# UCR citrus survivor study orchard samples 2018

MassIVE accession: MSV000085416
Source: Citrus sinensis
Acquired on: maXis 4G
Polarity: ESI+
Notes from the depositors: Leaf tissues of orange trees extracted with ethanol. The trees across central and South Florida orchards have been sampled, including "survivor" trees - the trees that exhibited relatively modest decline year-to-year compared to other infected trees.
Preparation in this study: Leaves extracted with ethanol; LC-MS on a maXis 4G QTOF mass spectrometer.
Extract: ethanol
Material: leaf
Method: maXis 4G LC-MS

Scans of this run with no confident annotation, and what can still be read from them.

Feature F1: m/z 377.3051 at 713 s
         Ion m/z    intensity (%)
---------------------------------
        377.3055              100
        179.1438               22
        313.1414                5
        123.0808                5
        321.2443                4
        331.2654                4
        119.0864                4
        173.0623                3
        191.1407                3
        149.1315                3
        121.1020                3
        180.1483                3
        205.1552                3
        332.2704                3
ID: Ion formula C24H41O3+; adduct and structure open.

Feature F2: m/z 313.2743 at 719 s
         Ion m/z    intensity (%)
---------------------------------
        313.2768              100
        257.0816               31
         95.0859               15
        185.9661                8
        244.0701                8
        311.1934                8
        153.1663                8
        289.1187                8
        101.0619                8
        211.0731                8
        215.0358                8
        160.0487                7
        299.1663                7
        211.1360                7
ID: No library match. No formula scored well. Small ions: 95.0859 C7H11+.

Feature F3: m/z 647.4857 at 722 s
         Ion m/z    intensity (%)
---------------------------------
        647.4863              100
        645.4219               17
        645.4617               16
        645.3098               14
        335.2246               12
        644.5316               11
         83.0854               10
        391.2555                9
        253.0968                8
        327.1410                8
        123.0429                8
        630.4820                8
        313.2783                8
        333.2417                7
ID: Tentative composition C37H68NaO7+. This scan alone may not settle the call.

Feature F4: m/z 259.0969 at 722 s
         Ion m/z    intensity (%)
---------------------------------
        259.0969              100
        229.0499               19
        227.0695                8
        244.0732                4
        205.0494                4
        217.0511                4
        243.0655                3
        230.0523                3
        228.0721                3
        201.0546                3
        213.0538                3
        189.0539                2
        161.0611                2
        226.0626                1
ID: C15H15O4+; most likely C15H14O4 as [M+H]+. No structure assigned.
Chance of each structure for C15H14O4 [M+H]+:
  Xanthoxyletin, COc1c2c(cc3oc(=O)ccc13)OC(C)(C)C=C2 24%
  5-Methoxyseselin, COc1cc2c(c3oc(=O)ccc13)C=CC(C)(C)O2 7%
  other 69%
Fragment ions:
  189.0539 C11H9O3+ (C4H6O lost)
  201.0546 C12H9O3+ (C3H6O lost)
  205.0494 C11H9O4+ (C4H6 lost)
  213.0538 C13H9O3+ (C2H6O lost)
  227.0695 C14H11O3+ (CH4O lost)
  229.0499 C13H9O4+ (C2H6 lost)
  243.0655 C14H11O4+ (CH4 lost)
  244.0732 C14H12O4+•
  259.0969 precursor

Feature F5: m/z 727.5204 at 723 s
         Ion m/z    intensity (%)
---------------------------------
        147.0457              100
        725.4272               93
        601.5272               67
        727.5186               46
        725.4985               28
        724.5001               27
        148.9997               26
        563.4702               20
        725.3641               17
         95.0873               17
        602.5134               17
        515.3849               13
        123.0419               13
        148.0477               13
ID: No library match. No formula scored well.

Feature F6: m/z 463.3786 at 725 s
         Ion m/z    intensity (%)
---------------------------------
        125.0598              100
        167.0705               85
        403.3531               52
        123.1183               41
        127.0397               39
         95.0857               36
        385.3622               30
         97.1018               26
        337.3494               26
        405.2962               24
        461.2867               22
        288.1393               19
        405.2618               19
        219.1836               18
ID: Ion formula C29H51O4+; adduct and structure open.

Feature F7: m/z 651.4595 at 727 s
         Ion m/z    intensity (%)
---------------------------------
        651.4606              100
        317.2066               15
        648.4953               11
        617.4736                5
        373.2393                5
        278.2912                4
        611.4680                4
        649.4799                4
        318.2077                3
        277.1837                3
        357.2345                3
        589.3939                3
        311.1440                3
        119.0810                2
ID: Tentative composition C39H64NaO6+. This ion alone may not settle the call.

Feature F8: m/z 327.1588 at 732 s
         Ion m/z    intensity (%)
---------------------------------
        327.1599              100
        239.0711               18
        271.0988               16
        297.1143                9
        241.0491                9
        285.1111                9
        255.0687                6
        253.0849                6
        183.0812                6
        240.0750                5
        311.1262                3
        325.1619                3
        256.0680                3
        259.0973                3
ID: Ion formula C20H23O4+; adduct and structure open. This scan alone may not settle the call.

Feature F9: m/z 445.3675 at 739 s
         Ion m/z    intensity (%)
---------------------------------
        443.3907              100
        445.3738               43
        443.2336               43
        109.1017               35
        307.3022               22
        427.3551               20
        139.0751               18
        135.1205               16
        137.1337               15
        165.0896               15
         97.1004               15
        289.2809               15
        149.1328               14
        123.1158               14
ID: Tentative composition C29H49O3+. This scan alone may not settle the call.

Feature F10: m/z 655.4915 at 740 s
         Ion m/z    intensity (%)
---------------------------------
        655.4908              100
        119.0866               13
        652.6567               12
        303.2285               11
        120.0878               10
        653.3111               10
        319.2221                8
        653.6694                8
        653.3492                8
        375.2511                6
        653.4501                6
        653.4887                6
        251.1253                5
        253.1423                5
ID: Tentative composition C39H68NaO6+. The call may need more than this one scan.

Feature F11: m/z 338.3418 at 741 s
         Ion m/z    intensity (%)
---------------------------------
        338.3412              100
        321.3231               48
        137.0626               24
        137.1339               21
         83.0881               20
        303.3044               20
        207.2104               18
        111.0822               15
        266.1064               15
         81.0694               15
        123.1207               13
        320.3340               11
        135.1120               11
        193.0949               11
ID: Tentative composition C22H44NO+.

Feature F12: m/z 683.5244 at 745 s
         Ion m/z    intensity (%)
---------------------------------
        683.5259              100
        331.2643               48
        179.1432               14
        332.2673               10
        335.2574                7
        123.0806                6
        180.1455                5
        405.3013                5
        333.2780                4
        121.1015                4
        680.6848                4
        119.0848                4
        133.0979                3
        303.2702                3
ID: Tentative composition C43H71O6+. This scan alone may not settle the call.
Fragment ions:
  119.0848 C9H11+
  121.1015 C9H13+
  123.0806 C8H11O+
  179.1432 C12H19O+
  331.2643 C22H35O2+
  333.2780 C22H37O2+
  335.2574 C21H35O3+
  405.3013 C25H41O4+
  683.5259 precursor

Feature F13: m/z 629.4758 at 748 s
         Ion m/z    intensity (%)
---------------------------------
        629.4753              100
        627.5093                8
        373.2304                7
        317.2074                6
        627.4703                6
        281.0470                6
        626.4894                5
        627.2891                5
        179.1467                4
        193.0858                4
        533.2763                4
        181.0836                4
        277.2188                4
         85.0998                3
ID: Tentative composition C37H66NaO6+. This scan alone may not settle the call.

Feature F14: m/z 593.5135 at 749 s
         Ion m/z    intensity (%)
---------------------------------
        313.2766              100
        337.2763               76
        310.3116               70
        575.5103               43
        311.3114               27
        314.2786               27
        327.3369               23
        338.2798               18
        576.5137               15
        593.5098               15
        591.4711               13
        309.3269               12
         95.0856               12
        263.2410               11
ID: Ion formula C37H69O5+; adduct and structure open. This scan alone may not settle the call.

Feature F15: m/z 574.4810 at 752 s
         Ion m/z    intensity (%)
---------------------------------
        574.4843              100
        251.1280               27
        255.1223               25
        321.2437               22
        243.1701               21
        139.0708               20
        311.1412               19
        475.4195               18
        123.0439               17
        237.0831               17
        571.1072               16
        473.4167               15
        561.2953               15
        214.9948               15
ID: Tentative composition C36H64NO4+. This scan alone may not settle the call.

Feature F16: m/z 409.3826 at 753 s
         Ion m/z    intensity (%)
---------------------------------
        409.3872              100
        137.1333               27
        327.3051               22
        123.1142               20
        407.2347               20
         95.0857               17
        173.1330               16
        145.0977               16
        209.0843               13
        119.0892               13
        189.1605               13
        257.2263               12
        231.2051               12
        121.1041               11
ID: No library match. No formula scored well. Small ions: 173.1330 C13H17+, 145.0977 C6H13N2O2+, 95.0857 C7H11+.

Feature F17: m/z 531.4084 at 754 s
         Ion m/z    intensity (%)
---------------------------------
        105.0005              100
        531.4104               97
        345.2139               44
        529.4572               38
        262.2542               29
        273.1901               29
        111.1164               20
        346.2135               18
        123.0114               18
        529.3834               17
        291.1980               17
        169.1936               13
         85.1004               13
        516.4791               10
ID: Ion formula C30H59O5S+; adduct and structure open. This scan alone may not settle the call.

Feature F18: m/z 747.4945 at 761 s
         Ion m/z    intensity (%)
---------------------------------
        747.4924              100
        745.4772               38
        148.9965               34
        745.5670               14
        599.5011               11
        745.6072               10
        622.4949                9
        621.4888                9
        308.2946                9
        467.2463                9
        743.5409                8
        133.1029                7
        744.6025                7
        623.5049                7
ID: Tentative composition C41H73NaO8P+. This scan alone may not settle the call.

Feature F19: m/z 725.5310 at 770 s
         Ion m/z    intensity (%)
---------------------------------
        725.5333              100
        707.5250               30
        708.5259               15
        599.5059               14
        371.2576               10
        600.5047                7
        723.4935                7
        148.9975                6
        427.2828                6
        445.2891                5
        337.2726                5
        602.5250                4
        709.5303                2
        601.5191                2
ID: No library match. No formula scored well.

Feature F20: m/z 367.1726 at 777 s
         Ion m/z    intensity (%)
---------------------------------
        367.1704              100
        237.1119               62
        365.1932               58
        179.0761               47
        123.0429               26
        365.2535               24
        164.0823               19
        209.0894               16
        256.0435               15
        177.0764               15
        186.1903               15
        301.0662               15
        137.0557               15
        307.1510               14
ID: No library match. No formula scored well. Losses from the precursor: C2H4O2 to 307.1510.

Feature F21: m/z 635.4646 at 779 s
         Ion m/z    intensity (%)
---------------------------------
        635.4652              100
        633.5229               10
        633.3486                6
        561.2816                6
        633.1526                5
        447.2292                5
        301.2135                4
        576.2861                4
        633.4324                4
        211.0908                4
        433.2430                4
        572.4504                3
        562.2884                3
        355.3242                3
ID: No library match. No formula scored well.

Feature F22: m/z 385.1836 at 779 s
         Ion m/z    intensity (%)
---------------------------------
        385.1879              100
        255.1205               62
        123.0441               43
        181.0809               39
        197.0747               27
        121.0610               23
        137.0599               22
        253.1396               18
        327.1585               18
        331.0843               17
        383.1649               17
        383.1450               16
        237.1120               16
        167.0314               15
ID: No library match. No formula scored well. Small ions: 123.0441 C7H7O2+.

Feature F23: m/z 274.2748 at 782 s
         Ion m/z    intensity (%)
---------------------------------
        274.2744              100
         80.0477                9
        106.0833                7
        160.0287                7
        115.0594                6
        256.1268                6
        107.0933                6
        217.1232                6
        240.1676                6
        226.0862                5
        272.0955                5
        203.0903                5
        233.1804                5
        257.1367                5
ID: Tentative composition C16H36NO2+. This scan alone may not settle the call.

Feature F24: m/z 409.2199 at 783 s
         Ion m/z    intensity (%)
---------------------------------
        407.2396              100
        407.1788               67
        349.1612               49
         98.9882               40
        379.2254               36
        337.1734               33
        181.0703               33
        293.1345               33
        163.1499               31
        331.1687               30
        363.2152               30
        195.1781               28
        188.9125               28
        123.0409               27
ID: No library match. No formula scored well. Losses from the precursor: CH2O2 to 363.2152.

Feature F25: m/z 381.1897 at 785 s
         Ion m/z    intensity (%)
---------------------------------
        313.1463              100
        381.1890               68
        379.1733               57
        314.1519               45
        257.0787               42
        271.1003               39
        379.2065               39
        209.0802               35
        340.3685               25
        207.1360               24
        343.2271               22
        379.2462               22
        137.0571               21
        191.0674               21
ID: Tentative composition C20H29O7+. This scan alone may not settle the call.

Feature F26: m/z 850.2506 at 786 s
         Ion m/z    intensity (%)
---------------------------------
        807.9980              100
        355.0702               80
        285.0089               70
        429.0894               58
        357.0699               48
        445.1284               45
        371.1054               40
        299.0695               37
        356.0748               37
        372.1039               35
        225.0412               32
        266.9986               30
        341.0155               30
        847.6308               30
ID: Likely siloxane background ion. This scan alone may not settle the call.

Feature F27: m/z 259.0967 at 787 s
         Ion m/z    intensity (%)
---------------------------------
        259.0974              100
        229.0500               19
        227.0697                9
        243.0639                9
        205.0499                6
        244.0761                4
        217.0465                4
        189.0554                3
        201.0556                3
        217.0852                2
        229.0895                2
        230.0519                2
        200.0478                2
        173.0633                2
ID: Tentatively Xanthoxyletin, COc1c2c(cc3oc(=O)ccc13)OC(C)(C)C=C2 or a related isomer (C15H14O4, [M+H]+). This scan alone may not settle the call.
Chance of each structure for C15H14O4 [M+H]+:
  4-methoxy-8,8-dimethylpyrano[2,3-f]chromen-2-one, COc1cc(=O)oc2c3c(ccc12)OC(C)(C)C=C3 7%
  Xanthoxyletin, COc1c2c(cc3oc(=O)ccc13)OC(C)(C)C=C2 5%
  5-Methoxyseselin, COc1cc2c(c3oc(=O)ccc13)C=CC(C)(C)O2 5%
  Alloxanthoxyletin, COc1cc2oc(=O)ccc2c2c1C=CC(C)(C)O2 5%
  other 78%
Fragment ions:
  189.0554 C11H9O3+ (C4H6O lost)
  201.0556 C12H9O3+ (C3H6O lost)
  205.0499 C11H9O4+ (C4H6 lost)
  217.0852 C13H13O3+ (C2H2O lost)
  227.0697 C14H11O3+ (CH4O lost)
  229.0500 C13H9O4+ (C2H6 lost)
  259.0974 precursor

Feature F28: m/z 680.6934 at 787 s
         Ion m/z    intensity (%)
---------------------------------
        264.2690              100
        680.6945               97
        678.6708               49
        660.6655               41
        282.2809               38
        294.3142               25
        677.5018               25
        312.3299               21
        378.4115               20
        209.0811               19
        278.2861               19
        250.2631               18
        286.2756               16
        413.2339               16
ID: A weak lead: Cer 44:0;O2, C44H89NO3, [M+H]+.

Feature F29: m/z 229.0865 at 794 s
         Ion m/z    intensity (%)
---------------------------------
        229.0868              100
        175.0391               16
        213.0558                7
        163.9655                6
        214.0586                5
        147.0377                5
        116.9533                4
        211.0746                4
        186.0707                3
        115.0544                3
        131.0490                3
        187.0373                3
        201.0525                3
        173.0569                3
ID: C14H13O3+; most likely C14H12O3 as [M+H]+. No structure assigned.
